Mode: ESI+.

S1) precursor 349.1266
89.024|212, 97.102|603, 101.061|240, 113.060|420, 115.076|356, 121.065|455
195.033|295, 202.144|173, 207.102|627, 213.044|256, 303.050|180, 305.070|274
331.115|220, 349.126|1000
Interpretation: Low-mass fragments fit 101.061 C5H9O2+, 97.102 C7H13+, 89.024 C3H5O3+. No confident formula. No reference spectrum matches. tR 320 s.

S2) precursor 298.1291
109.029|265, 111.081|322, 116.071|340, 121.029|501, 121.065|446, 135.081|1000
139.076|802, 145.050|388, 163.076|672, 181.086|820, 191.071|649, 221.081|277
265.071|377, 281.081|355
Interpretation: Candidate ion formulas, none certain: C14H20NO6+ (score 0.88, explains 87%). If right, neutral C14H19NO6, [M+H]+. Under C14H20NO6+: fragments: 221.081 C12H13O4+, 191.071 C11H11O3+, 181.086 C10H13O3+, 163.076 C10H11O2+, 145.050 C6H9O4+, 139.076 C8H11O2+, 135.081 C9H11O+, 121.065 C8H9O+, 121.029 C7H5O2+, 116.071 C5H10NO2+, 111.081 C7H11O+, 109.029 C6H5O2+. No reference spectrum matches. tR 321 s.

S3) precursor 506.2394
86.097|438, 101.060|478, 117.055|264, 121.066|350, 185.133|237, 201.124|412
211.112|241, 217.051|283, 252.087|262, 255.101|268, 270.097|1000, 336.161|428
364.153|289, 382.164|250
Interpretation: Low-mass fragments fit 121.066 C8H9O+, 117.055 C5H9O3+, 101.060 C5H9O2+, 86.097 C5H12N+. No confident formula. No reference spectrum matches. tR 321 s.

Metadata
Organism or sample type: Fusarium fujikuroi
MS platform: Q Exactive
Study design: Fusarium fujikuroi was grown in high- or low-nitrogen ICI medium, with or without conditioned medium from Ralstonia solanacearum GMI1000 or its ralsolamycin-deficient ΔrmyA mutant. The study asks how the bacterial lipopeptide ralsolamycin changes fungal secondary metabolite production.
Sample: medium: low-nitrogen ICI medium (6 mM NH4NO3); treatment: unconditioned medium control; material: culture extract
Dataset: Fusarium
MassIVE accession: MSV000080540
